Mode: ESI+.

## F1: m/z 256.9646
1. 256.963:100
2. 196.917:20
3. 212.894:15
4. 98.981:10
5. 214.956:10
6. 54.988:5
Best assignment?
Reads as inorganic or metal-containing ion. Estimated probability 0.65. RT = 8 s

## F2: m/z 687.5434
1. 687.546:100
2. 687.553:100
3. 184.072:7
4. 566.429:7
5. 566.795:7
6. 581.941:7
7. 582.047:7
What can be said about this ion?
Likely the lipid SM 33:2;O2 (C38H75N2O6P, [M+H]+). RT = 417 s

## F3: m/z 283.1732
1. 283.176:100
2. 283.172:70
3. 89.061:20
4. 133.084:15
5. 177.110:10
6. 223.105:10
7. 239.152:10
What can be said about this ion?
Ion formula probably C12H27O7+. RT = 576 s

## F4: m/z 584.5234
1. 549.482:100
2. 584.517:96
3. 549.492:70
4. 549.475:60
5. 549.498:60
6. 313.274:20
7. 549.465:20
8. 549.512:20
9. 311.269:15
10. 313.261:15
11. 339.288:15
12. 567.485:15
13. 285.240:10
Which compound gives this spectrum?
Ion formula probably C35H70NO5+. RT = 726 s

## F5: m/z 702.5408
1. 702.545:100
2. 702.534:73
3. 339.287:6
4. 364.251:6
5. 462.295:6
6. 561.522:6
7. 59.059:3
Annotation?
C39H77NO7P+; most likely C39H76NO7P as [M+H]+. No structure assigned. Estimated probability 0.82. RT = 740 s

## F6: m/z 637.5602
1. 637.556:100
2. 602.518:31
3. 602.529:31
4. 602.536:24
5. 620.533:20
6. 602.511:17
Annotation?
Ion formula probably C39H74NO5+. The selected precursor is its M+1 isotope peak. Estimated probability 0.65. RT = 752 s

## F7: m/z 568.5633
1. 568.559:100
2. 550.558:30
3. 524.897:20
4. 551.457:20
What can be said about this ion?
A weak lead: Cer 36:0;O2, C36H73NO3, [M+H]+. RT = 809 s

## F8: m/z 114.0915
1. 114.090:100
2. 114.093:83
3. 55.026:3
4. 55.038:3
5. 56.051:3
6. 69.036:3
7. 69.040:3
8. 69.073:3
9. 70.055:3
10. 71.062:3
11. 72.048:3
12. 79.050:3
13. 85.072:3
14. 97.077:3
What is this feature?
Ion formula probably C6H12NO+. RT = 1087 s

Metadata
Species: Homo sapiens
Preparation in this study: Plasma lipid extraction; UPLC (ACQUITY H-Class) coupled to TripleTOF 5600 mass spectrometer.
Sample metadata: material: plasma
Data set: Comparable plasma lipid changes in patients with high-grade cervical intraepithelial neoplasia and patients with cervical cancer
Tags: Cervical cancer, Lipid metabolism
